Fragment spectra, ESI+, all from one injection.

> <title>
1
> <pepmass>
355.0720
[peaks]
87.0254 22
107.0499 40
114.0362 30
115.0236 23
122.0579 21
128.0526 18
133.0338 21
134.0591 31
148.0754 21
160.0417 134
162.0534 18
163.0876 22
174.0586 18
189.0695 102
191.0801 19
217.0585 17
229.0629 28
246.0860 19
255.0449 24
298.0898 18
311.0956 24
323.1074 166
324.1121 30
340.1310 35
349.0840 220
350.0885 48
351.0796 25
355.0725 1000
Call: Ion formula C16H16N2NaO4S+; adduct and structure open. This ion alone may not settle the call. It comes off at 2.5 min.

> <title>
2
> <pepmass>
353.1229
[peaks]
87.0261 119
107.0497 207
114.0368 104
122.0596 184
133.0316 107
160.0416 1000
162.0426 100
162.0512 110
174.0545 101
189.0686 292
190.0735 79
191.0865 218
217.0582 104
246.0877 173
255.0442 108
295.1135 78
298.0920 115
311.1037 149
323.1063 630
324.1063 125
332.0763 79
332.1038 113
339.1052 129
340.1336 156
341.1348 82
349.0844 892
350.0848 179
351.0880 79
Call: Formula: undetermined. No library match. It comes off at 2.6 min.

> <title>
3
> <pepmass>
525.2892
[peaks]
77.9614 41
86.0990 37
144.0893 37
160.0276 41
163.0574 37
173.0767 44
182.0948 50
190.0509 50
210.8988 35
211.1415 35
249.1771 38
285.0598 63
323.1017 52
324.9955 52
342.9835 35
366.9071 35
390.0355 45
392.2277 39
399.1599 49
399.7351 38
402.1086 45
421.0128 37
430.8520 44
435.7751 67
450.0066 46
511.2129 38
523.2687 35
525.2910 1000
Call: Ion formula C22H46NaO12+; adduct and structure open. This ion alone may not settle the call. It comes off at 2.6 min.

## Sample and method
Organism or sample type: Homo sapiens
Acquired on: impact
Preparation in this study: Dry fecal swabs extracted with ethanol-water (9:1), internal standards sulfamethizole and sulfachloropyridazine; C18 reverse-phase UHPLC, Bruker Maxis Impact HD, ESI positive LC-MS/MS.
Material: feces
Clinical group: healthy
Method: C18 reverse phase, ESI positive, Maxis Impact HD
Time: day 18
Extract: ethanol-water (9:1)
Project: Malawi Legume Study
